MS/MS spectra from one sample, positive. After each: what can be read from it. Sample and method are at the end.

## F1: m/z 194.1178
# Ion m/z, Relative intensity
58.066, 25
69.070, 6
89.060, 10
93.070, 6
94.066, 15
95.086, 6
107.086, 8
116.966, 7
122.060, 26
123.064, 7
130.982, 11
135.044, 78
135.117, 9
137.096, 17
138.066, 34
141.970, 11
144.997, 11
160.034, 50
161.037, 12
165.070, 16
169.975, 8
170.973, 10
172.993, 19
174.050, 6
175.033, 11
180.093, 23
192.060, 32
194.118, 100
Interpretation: C11H16NO2+; most likely C11H15NO2 as [M+H]+. No structure assigned. RT = 6.9 min

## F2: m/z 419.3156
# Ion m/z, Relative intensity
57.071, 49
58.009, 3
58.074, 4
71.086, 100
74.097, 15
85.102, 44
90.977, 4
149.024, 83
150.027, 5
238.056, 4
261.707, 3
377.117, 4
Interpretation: C26H43O4+; most likely C26H42O4 as [M+H]+. No structure assigned. Likely class: Benzene and substituted derivatives. Estimated probability 0.97. RT = 6.9 min.
Candidates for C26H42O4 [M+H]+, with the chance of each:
- Diisononyl phthalate, CC(C)CCCCCCOC(=O)c1ccccc1C(=O)OCCCCCCC(C)C, p=0.30
- Bis(3,5,5-trimethylhexyl) phthalate, CC(CCOC(=O)c1ccccc1C(=O)OCCC(C)CC(C)(C)C)CC(C)(C)C, p=0.05
- bis(2,4-dimethylheptyl) benzene-1,2-dicarboxylate, CCCC(C)CC(C)COC(=O)c1ccccc1C(=O)OCC(C)CC(C)CCC, p=0.03
- something else, p=0.62
Fragment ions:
- 57.071 C4H9+
- 71.086 C5H11+
- 85.102 C6H13+
- 149.024 C8H5O3+

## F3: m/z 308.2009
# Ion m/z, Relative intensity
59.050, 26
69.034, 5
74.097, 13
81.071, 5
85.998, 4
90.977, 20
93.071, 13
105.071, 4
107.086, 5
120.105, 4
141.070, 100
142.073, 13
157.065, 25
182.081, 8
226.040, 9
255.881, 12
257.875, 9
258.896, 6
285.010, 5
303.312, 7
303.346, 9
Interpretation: C21H26NO+; most likely C21H25NO as [M+H]+. No structure assigned. Likely class: Naphthalenes. This scan alone may not settle the call. Estimated probability 0.79. RT = 6.9 min.
Candidates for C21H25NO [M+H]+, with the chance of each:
- CC(C)(C)C#CC=CC[N+](C)([O-])Cc1cccc2ccccc12, p=0.15
- Hydroxyterbinafine, CN(CC=CC#CC(C)(C)CO)Cc1cccc2ccccc12, p=0.12
- something else, p=0.73
Fragment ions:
- 59.050 C3H7O+
- 69.034 C4H5O+
- 74.097 C4H12N+
- 81.071 C6H9+
- 93.071 C7H9+
- 105.071 C8H9+
- 107.086 C8H11+
- 141.070 C11H9+ (loss of C10H17NO)
- 157.065 C11H9O+ (loss of C10H17N)

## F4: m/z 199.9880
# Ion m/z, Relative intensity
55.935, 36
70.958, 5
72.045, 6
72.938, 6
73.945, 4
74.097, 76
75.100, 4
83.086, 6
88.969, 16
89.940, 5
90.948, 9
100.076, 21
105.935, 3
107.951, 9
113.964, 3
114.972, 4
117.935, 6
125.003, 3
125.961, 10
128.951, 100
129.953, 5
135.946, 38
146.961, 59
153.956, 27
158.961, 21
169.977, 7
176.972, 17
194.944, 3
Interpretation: Reads as inorganic or metal-containing ion. Estimated probability 0.80. RT = 7.0 min

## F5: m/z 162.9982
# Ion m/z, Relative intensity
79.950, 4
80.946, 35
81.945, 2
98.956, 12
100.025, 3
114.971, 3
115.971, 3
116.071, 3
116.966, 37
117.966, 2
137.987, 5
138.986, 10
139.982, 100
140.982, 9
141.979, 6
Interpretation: Reads as inorganic or metal-containing ion. Estimated probability 0.80. RT = 7.0 min

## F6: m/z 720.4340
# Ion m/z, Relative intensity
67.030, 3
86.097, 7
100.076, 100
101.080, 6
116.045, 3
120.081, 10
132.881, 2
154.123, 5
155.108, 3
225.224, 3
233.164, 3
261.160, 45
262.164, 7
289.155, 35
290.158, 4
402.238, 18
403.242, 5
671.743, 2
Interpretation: Likely Carfilzomib, CC(C)CC(NC(=O)C(CCc1ccccc1)NC(=O)CN1CCOCC1)C(=O)NC(Cc1ccccc1)C(=O)NC(CC(C)C)C(=O)C1(C)CO1 or a close isomer (C40H57N5O7, [M+H]+). Likely class: Polypeptides. Estimated probability 0.80. RT = 7.0 min.
Candidates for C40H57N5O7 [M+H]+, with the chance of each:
- Carfilzomib, CC(C)CC(NC(=O)C(CCc1ccccc1)NC(=O)CN1CCOCC1)C(=O)NC(Cc1ccccc1)C(=O)NC(CC(C)C)C(=O)C1(C)CO1, p=0.80
- something else, p=0.20
Fragment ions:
- 86.097 C5H12N+
- 100.076 C5H10NO+
- 120.081 C8H10N+
- 154.123 C9H16NO+
- 261.160 C15H21N2O2+
- 289.155 C16H21N2O3+

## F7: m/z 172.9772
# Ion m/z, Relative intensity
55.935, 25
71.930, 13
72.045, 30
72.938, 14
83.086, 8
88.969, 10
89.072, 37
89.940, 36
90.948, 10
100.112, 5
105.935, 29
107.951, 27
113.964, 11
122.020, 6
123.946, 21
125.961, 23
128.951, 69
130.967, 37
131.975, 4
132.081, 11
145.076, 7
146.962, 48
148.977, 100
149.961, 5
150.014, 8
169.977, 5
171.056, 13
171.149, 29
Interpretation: Reads as inorganic or metal-containing ion. Estimated probability 0.80. RT = 7.0 min

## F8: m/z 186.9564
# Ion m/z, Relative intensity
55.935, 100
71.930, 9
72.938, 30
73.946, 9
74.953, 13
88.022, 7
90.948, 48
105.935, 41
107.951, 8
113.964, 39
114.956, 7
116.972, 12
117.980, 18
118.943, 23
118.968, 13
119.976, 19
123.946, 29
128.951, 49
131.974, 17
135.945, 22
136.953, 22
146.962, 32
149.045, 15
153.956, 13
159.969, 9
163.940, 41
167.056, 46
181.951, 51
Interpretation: Reads as inorganic or metal-containing ion. Estimated probability 0.80. RT = 7.0 min

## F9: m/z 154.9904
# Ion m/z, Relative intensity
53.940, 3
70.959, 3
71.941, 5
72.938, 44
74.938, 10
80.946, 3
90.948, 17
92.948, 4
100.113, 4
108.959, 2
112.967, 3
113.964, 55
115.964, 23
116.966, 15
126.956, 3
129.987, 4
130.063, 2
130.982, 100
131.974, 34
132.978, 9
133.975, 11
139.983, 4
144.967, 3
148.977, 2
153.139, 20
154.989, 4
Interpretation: Reads as inorganic or metal-containing ion. Estimated probability 0.80. RT = 7.0 min

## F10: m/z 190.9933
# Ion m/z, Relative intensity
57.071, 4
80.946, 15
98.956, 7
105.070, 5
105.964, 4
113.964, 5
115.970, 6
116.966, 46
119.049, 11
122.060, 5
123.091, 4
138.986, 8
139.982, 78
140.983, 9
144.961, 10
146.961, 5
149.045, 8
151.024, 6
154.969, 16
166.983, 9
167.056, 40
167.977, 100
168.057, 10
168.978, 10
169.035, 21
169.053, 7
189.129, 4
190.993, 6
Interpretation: Reads as inorganic or metal-containing ion. Estimated probability 0.80. RT = 7.0 min

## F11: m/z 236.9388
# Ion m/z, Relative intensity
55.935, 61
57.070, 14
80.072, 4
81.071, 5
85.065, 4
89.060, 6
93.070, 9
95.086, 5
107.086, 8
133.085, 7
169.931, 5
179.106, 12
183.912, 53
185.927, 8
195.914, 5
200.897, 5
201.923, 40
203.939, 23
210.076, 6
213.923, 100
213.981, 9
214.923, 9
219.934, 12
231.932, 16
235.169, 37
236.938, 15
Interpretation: Reads as inorganic or metal-containing ion. Estimated probability 0.80. RT = 7.0 min

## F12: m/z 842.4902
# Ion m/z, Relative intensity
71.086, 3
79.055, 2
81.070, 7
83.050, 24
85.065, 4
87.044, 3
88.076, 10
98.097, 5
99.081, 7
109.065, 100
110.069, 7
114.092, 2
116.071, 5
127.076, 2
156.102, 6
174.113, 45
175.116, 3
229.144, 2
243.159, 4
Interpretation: Tentatively CCCCCC(=O)OC1C(C)OC(OC2C(C)OC(OC3C(CC=O)CC(C)C(O)C=CC=CCC(C)OC(=O)CC(OC(C)=O)C3OC)C(O)C2N(C)C)CC1(C)O or a related isomer (C43H71NO15, [M+H]+). Likely class: Carboxylic acids and derivatives. Estimated probability 0.53. RT = 7.0 min.
Candidates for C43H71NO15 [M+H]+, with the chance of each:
- CCCCCC(=O)OC1C(C)OC(OC2C(C)OC(OC3C(CC=O)CC(C)C(O)C=CC=CCC(C)OC(=O)CC(OC(C)=O)C3OC)C(O)C2N(C)C)CC1(C)O, p=0.16
- COC1C(OC(C)=O)CC(=O)OC(C)CC=CC=CC(O)C(C)CC(CC=O)C1OC1OC(C)C(OC2CC(C)(O)C(OC(=O)CCC(C)C)C(C)O2)C(N(C)C)C1O, p=0.10
- CCC(=O)OC1CC(=O)OC(C)CC=CC=CC(O)C(C)CC(CC=O)C(OC2OC(C)C(OC3CC(C)(O)C(OC(=O)CC(C)C)C(C)O3)C(N(C)C)C2O)C1OC, p=0.03
- something else, p=0.71
Fragment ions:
- 81.070 C6H9+
- 83.050 C5H7O+
- 85.065 C5H9O+
- 88.076 C4H10NO+
- 98.097 C6H12N+
- 99.081 C6H11O+
- 109.065 C7H9O+
- 116.071 C5H10NO2+
- 156.102 C8H14NO2+
- 174.113 C8H16NO3+

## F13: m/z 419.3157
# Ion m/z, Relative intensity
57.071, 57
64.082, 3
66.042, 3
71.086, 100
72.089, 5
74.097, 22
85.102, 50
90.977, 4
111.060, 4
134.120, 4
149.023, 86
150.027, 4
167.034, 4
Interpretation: C26H43O4+; most likely C26H42O4 as [M+H]+. No structure assigned. Likely class: Benzene and substituted derivatives. Estimated probability 0.97. RT = 7.0 min.
Candidates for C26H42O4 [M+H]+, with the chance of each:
- Diisononyl phthalate, CC(C)CCCCCCOC(=O)c1ccccc1C(=O)OCCCCCCC(C)C, p=0.30
- Bis(3,5,5-trimethylhexyl) phthalate, CC(CCOC(=O)c1ccccc1C(=O)OCCC(C)CC(C)(C)C)CC(C)(C)C, p=0.05
- bis(2,4-dimethylheptyl) benzene-1,2-dicarboxylate, CCCC(C)CC(C)COC(=O)c1ccccc1C(=O)OCC(C)CC(C)CCC, p=0.03
- something else, p=0.62
Fragment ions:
- 57.071 C4H9+
- 71.086 C5H11+
- 85.102 C6H13+
- 149.023 C8H5O3+

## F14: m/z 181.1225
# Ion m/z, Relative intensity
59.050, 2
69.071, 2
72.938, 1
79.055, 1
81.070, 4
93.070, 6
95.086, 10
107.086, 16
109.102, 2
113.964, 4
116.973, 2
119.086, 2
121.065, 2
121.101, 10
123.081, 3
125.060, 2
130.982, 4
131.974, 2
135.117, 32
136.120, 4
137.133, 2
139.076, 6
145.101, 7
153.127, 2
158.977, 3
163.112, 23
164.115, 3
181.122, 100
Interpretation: [M+H]+ of C11H16O2, probably Dihydroactinidiolide, CC1(C)CCCC2(C)OC(=O)C=C12. Likely class: Benzofurans. Estimated probability 0.82. RT = 7.0 min.
Candidates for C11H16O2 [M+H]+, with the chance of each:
- Dihydroactinidiolide, CC1(C)CCCC2(C)OC(=O)C=C12, p=0.82
- something else, p=0.18
Fragment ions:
- 59.050 C3H7O+ (loss of C8H10O)
- 69.071 C5H9+ (loss of C6H8O2)
- 79.055 C6H7+ (loss of C5H10O2)
- 81.070 C6H9+ (loss of C5H8O2)
- 93.070 C7H9+ (loss of C4H8O2)
- 95.086 C7H11+ (loss of C4H6O2)
- 107.086 C8H11+ (loss of C3H6O2)
- 109.102 C8H13+ (loss of C3H4O2)
- 119.086 C9H11+ (loss of C2H6O2)
- 121.065 C8H9O+ (loss of C3H8O)
- 121.101 C9H13+ (loss of C2H4O2)
- 123.081 C8H11O+ (loss of C3H6O)
- 125.060 C7H9O2+ (loss of C4H8)
- 135.117 C10H15+ (loss of CH2O2)
- 137.133 C10H17+ (loss of CO2)
- 139.076 C8H11O2+ (loss of C3H6)
- 145.101 C11H13+ (loss of 2 H2O)
- 153.127 C10H17O+ (loss of CO)
- 163.112 C11H15O+ (loss of H2O)
- 181.122 C11H17O2+ (precursor)

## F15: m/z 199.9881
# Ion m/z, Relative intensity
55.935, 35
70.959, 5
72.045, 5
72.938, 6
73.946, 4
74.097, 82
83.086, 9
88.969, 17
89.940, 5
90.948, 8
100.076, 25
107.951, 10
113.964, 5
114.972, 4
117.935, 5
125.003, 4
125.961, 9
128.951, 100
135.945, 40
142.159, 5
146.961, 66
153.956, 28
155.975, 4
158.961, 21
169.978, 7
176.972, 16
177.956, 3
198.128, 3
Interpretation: Reads as inorganic or metal-containing ion. Estimated probability 0.80. RT = 7.1 min

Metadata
Mass spectrometer: Q Exactive HF
Preparation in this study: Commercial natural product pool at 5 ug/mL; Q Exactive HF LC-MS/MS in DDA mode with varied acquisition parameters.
Run details: dose: 5 ug/mL; material: commercial natural products pool; method: DDA, isolation window setting 4
Data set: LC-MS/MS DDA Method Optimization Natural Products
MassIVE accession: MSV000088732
